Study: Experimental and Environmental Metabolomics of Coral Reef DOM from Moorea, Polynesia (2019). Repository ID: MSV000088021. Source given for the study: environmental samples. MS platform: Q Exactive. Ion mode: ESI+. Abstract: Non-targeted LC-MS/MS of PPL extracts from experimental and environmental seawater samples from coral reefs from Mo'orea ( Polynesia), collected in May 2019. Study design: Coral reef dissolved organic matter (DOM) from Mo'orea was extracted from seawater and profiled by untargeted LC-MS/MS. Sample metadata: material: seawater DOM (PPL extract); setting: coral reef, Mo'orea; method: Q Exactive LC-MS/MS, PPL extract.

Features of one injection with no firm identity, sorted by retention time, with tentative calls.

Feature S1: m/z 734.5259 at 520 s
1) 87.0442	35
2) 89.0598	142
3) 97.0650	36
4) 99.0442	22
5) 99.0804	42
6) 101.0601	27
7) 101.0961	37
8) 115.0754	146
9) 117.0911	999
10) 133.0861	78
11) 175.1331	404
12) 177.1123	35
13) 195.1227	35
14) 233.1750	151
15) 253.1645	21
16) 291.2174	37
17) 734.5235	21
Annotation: Ranked ion formulas (unconfirmed): C39H78NO7P2+ 0.56. The first would be C39H77NO7P2 as [M+H]+. If C39H78NO7P2+: assigned ions: 233.1750 C12H25O4+, 175.1331 C9H19O3+, 117.0911 C6H13O2+, 115.0754 C6H11O2+, 99.0804 C6H11O+. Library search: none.

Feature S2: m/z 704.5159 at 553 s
1) 81.0700	25
2) 87.0442	45 [C4H7O2+]
3) 89.0598	200 [C4H9O2+]
4) 95.0493	22
5) 95.0854	21
6) 97.0650	46 [C6H9O+]
7) 99.0440	31
8) 99.0805	62 [C6H11O+]
9) 101.0601	29
10) 101.0960	51 [C6H13O+]
11) 109.0649	22
12) 109.1014	21
13) 115.0754	169 [C6H11O2+]
14) 117.0911	999 [C6H13O2+]
15) 133.0861	31
16) 147.1019	47 [C7H15O3+]
17) 165.0911	20
18) 175.1330	395 [C9H19O3+]
19) 205.1437	24
20) 233.1751	174 [C12H25O4+]
21) 291.2164	38
Annotation: Tentative composition C34H74NO13+. This spectrum alone may not be enough to confirm it.
Candidates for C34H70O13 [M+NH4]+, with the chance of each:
  CCCCCCCCCCOCCOCCOCCOCCOCCOCCOCCOCCOCCOCCOCCOCCO: 29%
  something else: 71%

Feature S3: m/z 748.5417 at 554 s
1) 87.0442	39
2) 89.0599	202 [C4H9O2+]
3) 93.0702	21
4) 95.0491	30
5) 95.0857	32
6) 97.0650	51 [C6H9O+]
7) 99.0806	64 [C6H11O+]
8) 101.0598	28
9) 101.0962	35
10) 103.0755	30
11) 107.0859	24
12) 109.0649	31
13) 115.0755	177 [C6H11O2+]
14) 117.0911	999 [C6H13O2+]
15) 119.0855	22
16) 121.0653	20
17) 123.0807	24
18) 133.0862	200 [C6H13O3+]
19) 145.1014	25
20) 149.0965	25
21) 159.1386	22
22) 173.1172	20
23) 175.1331	401 [C9H19O3+]
24) 191.1277	39
25) 209.1378	20
26) 233.1752	162 [C12H25O4+]
27) 249.1694	21
28) 291.2176	32
Annotation: C36H78NO14+; most likely C36H74O14 as [M+NH4]+. No structure assigned.
Candidates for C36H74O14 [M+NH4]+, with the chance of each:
  CC(CO)OCC(C)OCC(C)OCC(C)OCC(C)OCC(C)OCC(C)OCC(C)OCC(C)OCC(C)OCCOCCOCCO (in silico): 10%
  OCCCOCCCOCCCOCCCOCC(COCCCOCCCOCCCOCCCO)OCCCOCCCOCCCO: 6%
  CC(O)COC(C)COC(C)COC(C)COC(C)COC(C)COC(C)COC(C)COC(C)COC(C)COC(C)COC(CO)CO (in silico): 3%
  something else: 81%

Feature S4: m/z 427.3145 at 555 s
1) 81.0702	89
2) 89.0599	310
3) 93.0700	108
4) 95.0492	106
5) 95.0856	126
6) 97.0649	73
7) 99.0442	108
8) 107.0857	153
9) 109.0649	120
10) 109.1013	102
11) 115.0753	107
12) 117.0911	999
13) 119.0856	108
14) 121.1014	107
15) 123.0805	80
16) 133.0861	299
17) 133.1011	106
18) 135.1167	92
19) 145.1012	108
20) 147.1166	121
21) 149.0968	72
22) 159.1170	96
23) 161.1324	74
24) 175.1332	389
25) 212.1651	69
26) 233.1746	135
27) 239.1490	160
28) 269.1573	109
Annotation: Fragments with one fitting formula: 161.1324 C12H17+, 159.1170 C12H15+, 147.1166 C11H15+, 145.1012 C11H13+, 135.1167 C10H15+, 133.1011 C10H13+, 133.0861 C6H13O3+, 119.0856 C9H11+, 117.0911 C6H13O2+, 115.0753 C6H11O2+, 109.1013 C8H13+, 109.0649 C7H9O+, 107.0857 C8H11+, 99.0442 C5H7O2+, 97.0649 C6H9O+, 95.0856 C7H11+, 95.0492 C6H7O+, 93.0700 C7H9+, 89.0599 C4H9O2+, 81.0702 C6H9+. Commonly read as 133.0861 (polyethylene glycol unit), 89.0599 (polyethylene glycol unit), though other structures fit. No confident formula. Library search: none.

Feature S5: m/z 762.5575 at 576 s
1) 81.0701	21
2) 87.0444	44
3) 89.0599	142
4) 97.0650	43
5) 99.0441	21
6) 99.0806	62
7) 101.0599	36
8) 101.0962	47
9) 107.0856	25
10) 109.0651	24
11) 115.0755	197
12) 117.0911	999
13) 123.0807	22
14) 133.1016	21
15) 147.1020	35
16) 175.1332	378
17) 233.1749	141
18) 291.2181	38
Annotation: Fragments with one fitting formula: 117.0911 C6H13O2+, 115.0755 C6H11O2+, 99.0806 C6H11O+, 89.0599 C4H9O2+. No confident formula. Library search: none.

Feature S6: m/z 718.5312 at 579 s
1) 81.0701	50 [C6H9+]
2) 85.0649	43 [C5H9O+]
3) 87.0443	52 [C4H7O2+]
4) 95.0494	50 [C6H7O+]
5) 95.0856	38
6) 97.0648	77 [C6H9O+]
7) 99.0443	61 [C5H7O2+]
8) 99.0805	63 [C6H11O+]
9) 101.0599	62 [C5H9O2+]
10) 101.0962	55 [C6H13O+]
11) 103.0754	205 [C5H11O2+]
12) 105.0700	36
13) 107.0856	46 [C8H11+]
14) 109.0647	66 [C7H9O+]
15) 109.1015	41 [C8H13+]
16) 115.0755	234 [C6H11O2+]
17) 117.0911	999 [C6H13O2+]
18) 123.0805	51
19) 133.0862	36
20) 133.1013	43 [C10H13+]
21) 145.1014	35
22) 149.0967	46 [C10H13O+]
23) 159.1171	40 [C12H15+]
24) 161.1175	87 [C8H17O3+]
25) 163.1119	36
26) 175.1330	424 [C9H19O3+]
27) 233.1749	170 [C12H25O4+]
28) 291.2170	39
Annotation: C35H76NO13+; most likely C35H72O13 as [M+NH4]+. No structure assigned.
Candidates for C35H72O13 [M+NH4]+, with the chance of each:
  CC(O)COC(C)COC(C)COC(C)COC(C)COC(C)COC(C)COC(C)COC(C)COC(C)COC(C)COCCO (in silico): 13%
  CC(CO)OCC(C)OCC(C)OCC(C)OCC(C)OCC(C)OCC(C)OCC(C)OCC(C)OCC(C)OCC(C)OCCO (in silico): 5%
  something else: 82%

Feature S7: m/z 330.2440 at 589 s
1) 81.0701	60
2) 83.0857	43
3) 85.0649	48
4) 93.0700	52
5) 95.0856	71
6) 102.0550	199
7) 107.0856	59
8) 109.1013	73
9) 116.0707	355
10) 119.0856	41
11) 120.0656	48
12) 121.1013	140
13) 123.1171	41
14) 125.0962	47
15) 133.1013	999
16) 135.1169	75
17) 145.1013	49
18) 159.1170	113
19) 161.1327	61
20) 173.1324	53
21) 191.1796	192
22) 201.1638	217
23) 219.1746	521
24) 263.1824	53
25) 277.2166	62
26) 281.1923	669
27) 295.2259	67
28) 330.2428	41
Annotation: Fragments with one fitting formula: 173.1324 C13H17+, 161.1327 C12H17+, 159.1170 C12H15+, 135.1169 C10H15+, 133.1013 C10H13+, 116.0707 C5H10NO2+, 109.1013 C8H13+, 107.0856 C8H11+, 102.0550 C4H8NO2+, 95.0856 C7H11+, 93.0700 C7H9+, 81.0701 C6H9+. No confident formula. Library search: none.

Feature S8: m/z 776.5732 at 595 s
1) 81.0701	34
2) 85.0651	30
3) 87.0442	37
4) 89.0599	27
5) 93.0701	30
6) 95.0491	24
7) 95.0856	24
8) 97.0648	60 [C6H9O+]
9) 99.0440	32
10) 99.0805	63 [C6H11O+]
11) 101.0599	46 [C5H9O2+]
12) 101.0964	54 [C6H13O+]
13) 103.0754	194 [C5H11O2+]
14) 105.0700	30
15) 107.0856	26
16) 109.0647	39
17) 115.0754	226 [C6H11O2+]
18) 117.0911	999 [C6H13O2+]
19) 123.0806	25
20) 133.1014	23
21) 145.1012	28
22) 149.0966	29
23) 157.1223	25
24) 159.1170	28
25) 161.1178	58 [C8H17O3+]
26) 175.1330	423 [C9H19O3+]
27) 233.1748	175 [C12H25O4+]
28) 291.2161	31
Annotation: C38H82NO14+; most likely C38H78O14 as [M+NH4]+. No structure assigned.
Candidates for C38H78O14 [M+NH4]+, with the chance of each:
  CCOCC(O)COC(C)COC(C)COC(C)COC(C)COC(C)COC(C)COC(C)COC(C)COC(C)COC(C)COC(C)CO: 13%
  CC(O)COC(C)COC(C)COC(C)COC(C)COC(C)COC(C)COC(C)COC(C)COC(C)COC(C)COC(C)COCCO (in silico): 8%
  CC(CO)OCC(C)OCC(C)OCC(C)OCC(C)OCC(C)OCC(C)OCC(C)OCC(C)OCC(C)OCC(C)OCC(C)OCCO (in silico): 6%
  something else: 73%
